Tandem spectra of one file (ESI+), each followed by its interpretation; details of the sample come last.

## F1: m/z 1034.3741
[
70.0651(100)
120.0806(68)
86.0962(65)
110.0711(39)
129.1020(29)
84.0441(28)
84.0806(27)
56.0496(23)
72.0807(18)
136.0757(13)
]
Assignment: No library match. Formula: undetermined. Small ions: 136.0757 C8H10NO+, 129.1020 C6H13N2O+, 120.0806 C8H10N+, 110.0711 C5H8N3+, 86.0962 C5H12N+, 84.0806 C5H10N+, 84.0441 C4H6NO+, 72.0807 C4H10N+, 70.0651 C4H8N+, 56.0496 C3H6N+. Retention time: 302 s.

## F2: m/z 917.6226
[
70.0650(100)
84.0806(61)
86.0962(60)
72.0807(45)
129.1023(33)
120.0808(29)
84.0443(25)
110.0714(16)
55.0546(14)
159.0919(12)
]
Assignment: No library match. Formula: undetermined. Small ions: 159.0919 C10H11N2+, 129.1023 C6H13N2O+, 120.0808 C8H10N+, 110.0714 C5H8N3+, 86.0962 C5H12N+, 84.0806 C5H10N+, 84.0443 C4H6NO+, 72.0807 C4H10N+, 70.0650 C4H8N+, 55.0546 C4H7+. Retention time: 302 s.

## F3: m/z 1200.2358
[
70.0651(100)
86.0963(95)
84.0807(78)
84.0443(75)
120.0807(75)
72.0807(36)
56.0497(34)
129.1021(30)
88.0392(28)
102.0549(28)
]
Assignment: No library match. Formula: undetermined. Small ions: 129.1021 C6H13N2O+, 120.0807 C8H10N+, 102.0549 C4H8NO2+, 88.0392 C3H6NO2+, 86.0963 C5H12N+, 84.0807 C5H10N+, 84.0443 C4H6NO+, 72.0807 C4H10N+, 70.0651 C4H8N+, 56.0497 C3H6N+. Retention time: 316 s.

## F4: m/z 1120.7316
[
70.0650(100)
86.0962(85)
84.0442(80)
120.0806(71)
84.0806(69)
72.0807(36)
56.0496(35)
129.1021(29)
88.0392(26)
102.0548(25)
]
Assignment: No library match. Formula: undetermined. Small ions: 129.1021 C6H13N2O+, 120.0806 C8H10N+, 102.0548 C4H8NO2+, 88.0392 C3H6NO2+, 86.0962 C5H12N+, 84.0806 C5H10N+, 84.0442 C4H6NO+, 72.0807 C4H10N+, 70.0650 C4H8N+, 56.0496 C3H6N+. Retention time: 317 s.

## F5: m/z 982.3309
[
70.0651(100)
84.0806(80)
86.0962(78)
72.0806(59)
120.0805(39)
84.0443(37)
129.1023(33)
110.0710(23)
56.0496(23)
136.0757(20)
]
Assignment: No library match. Formula: undetermined. Small ions: 136.0757 C8H10NO+, 129.1023 C6H13N2O+, 120.0805 C8H10N+, 110.0710 C5H8N3+, 86.0962 C5H12N+, 84.0806 C5H10N+, 84.0443 C4H6NO+, 72.0806 C4H10N+, 70.0651 C4H8N+, 56.0496 C3H6N+. Retention time: 300 s.

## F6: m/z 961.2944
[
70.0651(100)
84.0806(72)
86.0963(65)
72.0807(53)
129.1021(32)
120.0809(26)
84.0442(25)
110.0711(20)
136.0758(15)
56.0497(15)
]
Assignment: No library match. Formula: undetermined. Small ions: 136.0758 C8H10NO+, 129.1021 C6H13N2O+, 120.0809 C8H10N+, 110.0711 C5H8N3+, 86.0963 C5H12N+, 84.0806 C5H10N+, 84.0442 C4H6NO+, 72.0807 C4H10N+, 70.0651 C4H8N+, 56.0497 C3H6N+. Retention time: 300 s.

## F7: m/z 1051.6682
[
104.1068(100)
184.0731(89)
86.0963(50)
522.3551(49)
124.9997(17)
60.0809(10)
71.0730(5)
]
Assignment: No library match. Formula: undetermined. Small ions: 104.1068 C5H14NO+, 86.0963 C5H12N+, 60.0809 C3H10N+. Retention time: 466 s.

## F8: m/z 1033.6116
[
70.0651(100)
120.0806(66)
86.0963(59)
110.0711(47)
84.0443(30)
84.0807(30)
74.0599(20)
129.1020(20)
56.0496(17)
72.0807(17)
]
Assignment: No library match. Formula: undetermined. Small ions: 129.1020 C6H13N2O+, 120.0806 C8H10N+, 110.0711 C5H8N3+, 86.0963 C5H12N+, 84.0807 C5H10N+, 84.0443 C4H6NO+, 74.0599 C3H8NO+, 72.0807 C4H10N+, 70.0651 C4H8N+, 56.0496 C3H6N+. Retention time: 304 s.

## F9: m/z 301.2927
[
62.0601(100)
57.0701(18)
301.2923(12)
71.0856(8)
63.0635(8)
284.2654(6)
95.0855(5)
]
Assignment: [M+H]+ of C18H37NO2; probably Palmitoylethanolamide, CCCCCCCCCCCCCCCC(=O)NCCO or a near isomer. What was isolated is the M+1 isotope of that ion. (p = 0.75). Retention time: 499 s.

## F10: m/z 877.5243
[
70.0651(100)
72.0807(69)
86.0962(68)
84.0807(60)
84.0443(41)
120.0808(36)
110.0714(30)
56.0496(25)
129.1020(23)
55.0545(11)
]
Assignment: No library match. Formula: undetermined. Small ions: 129.1020 C6H13N2O+, 120.0808 C8H10N+, 110.0714 C5H8N3+, 86.0962 C5H12N+, 84.0807 C5H10N+, 84.0443 C4H6NO+, 72.0807 C4H10N+, 70.0651 C4H8N+, 56.0496 C3H6N+, 55.0545 C4H7+. Retention time: 305 s.

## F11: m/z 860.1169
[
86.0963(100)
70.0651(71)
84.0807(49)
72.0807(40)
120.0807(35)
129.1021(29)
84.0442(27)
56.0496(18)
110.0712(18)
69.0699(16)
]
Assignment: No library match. Formula: undetermined. Small ions: 129.1021 C6H13N2O+, 120.0807 C8H10N+, 110.0712 C5H8N3+, 86.0963 C5H12N+, 84.0807 C5H10N+, 84.0442 C4H6NO+, 72.0807 C4H10N+, 70.0651 C4H8N+, 69.0699 C5H9+, 56.0496 C3H6N+. Retention time: 312 s.

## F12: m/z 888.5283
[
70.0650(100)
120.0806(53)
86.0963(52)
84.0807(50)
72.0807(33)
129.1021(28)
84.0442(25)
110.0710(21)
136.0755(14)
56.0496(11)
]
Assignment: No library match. Formula: undetermined. Small ions: 136.0755 C8H10NO+, 129.1021 C6H13N2O+, 120.0806 C8H10N+, 110.0710 C5H8N3+, 86.0963 C5H12N+, 84.0807 C5H10N+, 84.0442 C4H6NO+, 72.0807 C4H10N+, 70.0650 C4H8N+, 56.0496 C3H6N+. Retention time: 323 s.

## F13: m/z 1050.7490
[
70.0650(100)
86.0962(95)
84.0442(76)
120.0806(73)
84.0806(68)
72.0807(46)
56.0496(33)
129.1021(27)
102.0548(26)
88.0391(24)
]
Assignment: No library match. Formula: undetermined. Small ions: 129.1021 C6H13N2O+, 120.0806 C8H10N+, 102.0548 C4H8NO2+, 88.0391 C3H6NO2+, 86.0962 C5H12N+, 84.0806 C5H10N+, 84.0442 C4H6NO+, 72.0807 C4H10N+, 70.0650 C4H8N+, 56.0496 C3H6N+. Retention time: 314 s.

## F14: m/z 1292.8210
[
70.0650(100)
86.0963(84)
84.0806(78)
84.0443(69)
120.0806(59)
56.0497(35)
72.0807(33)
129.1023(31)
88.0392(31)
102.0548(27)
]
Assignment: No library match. Formula: undetermined. Small ions: 129.1023 C6H13N2O+, 120.0806 C8H10N+, 102.0548 C4H8NO2+, 88.0392 C3H6NO2+, 86.0963 C5H12N+, 84.0806 C5H10N+, 84.0443 C4H6NO+, 72.0807 C4H10N+, 70.0650 C4H8N+, 56.0497 C3H6N+. Retention time: 317 s.

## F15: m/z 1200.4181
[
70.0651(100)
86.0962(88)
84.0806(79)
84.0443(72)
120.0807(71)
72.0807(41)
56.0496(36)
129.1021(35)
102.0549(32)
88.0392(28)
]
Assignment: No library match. Formula: undetermined. Small ions: 129.1021 C6H13N2O+, 120.0807 C8H10N+, 102.0549 C4H8NO2+, 88.0392 C3H6NO2+, 86.0962 C5H12N+, 84.0806 C5H10N+, 84.0443 C4H6NO+, 72.0807 C4H10N+, 70.0651 C4H8N+, 56.0496 C3H6N+. Retention time: 321 s.

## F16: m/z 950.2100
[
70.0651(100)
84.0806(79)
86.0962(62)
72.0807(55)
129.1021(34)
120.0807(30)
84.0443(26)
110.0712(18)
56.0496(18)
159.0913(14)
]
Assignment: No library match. Formula: undetermined. Small ions: 159.0913 C10H11N2+, 129.1021 C6H13N2O+, 120.0807 C8H10N+, 110.0712 C5H8N3+, 86.0962 C5H12N+, 84.0806 C5H10N+, 84.0443 C4H6NO+, 72.0807 C4H10N+, 70.0651 C4H8N+, 56.0496 C3H6N+. Retention time: 299 s.

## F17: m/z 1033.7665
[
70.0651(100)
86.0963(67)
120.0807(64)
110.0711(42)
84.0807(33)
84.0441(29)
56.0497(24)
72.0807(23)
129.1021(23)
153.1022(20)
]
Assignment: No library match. Formula: undetermined. Small ions: 153.1022 C8H13N2O+, 129.1021 C6H13N2O+, 120.0807 C8H10N+, 110.0711 C5H8N3+, 86.0963 C5H12N+, 84.0807 C5H10N+, 84.0441 C4H6NO+, 72.0807 C4H10N+, 70.0651 C4H8N+, 56.0497 C3H6N+. Retention time: 305 s.

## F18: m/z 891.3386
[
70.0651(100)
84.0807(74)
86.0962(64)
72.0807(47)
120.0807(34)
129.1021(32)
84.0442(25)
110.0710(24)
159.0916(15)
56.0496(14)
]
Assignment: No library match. Formula: undetermined. Small ions: 159.0916 C10H11N2+, 129.1021 C6H13N2O+, 120.0807 C8H10N+, 110.0710 C5H8N3+, 86.0962 C5H12N+, 84.0807 C5H10N+, 84.0442 C4H6NO+, 72.0807 C4H10N+, 70.0651 C4H8N+, 56.0496 C3H6N+. Retention time: 302 s.

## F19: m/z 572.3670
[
104.1069(100) C5H14NO+
88.0390(37) C3H6NO2+
67.0541(31) C5H7+
513.2949(27) C25H47NaO7P+ (loss of C3H9N)
91.0544(20) C7H7+
387.2865(20)
98.9843(20)
86.0967(19) C5H12N+
79.0544(18) C6H7+
93.0701(17) C7H9+
]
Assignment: Likely formula C28H56NO7P ([M+Na]+, ion C28H56NNaO7P+). (p = 0.78). Retention time: 498 s.

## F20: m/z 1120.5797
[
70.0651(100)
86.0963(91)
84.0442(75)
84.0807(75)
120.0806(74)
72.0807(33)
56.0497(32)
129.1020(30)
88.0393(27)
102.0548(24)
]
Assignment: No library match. Formula: undetermined. Small ions: 129.1020 C6H13N2O+, 120.0806 C8H10N+, 102.0548 C4H8NO2+, 88.0393 C3H6NO2+, 86.0963 C5H12N+, 84.0807 C5H10N+, 84.0442 C4H6NO+, 72.0807 C4H10N+, 70.0651 C4H8N+, 56.0497 C3H6N+. Retention time: 324 s.

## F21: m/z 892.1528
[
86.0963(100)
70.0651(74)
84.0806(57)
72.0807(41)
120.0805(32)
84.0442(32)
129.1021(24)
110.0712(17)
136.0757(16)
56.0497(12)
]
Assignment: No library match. Formula: undetermined. Small ions: 136.0757 C8H10NO+, 129.1021 C6H13N2O+, 120.0805 C8H10N+, 110.0712 C5H8N3+, 86.0963 C5H12N+, 84.0806 C5H10N+, 84.0442 C4H6NO+, 72.0807 C4H10N+, 70.0651 C4H8N+, 56.0497 C3H6N+. Retention time: 309 s.

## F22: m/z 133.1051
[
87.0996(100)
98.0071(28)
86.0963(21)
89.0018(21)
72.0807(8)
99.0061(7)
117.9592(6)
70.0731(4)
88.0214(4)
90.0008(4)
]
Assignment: Ion formula C6H14NO2+; adduct and structure open. What was isolated is the M+1 isotope of that ion. Retention time: 409 s.

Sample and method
Sample origin: Mus musculus
MS platform: Q Exactive
Extract: 70% methanol
Genotype: Baat knockout
Material: feces
Title: BAAT knockout mouse metabolome
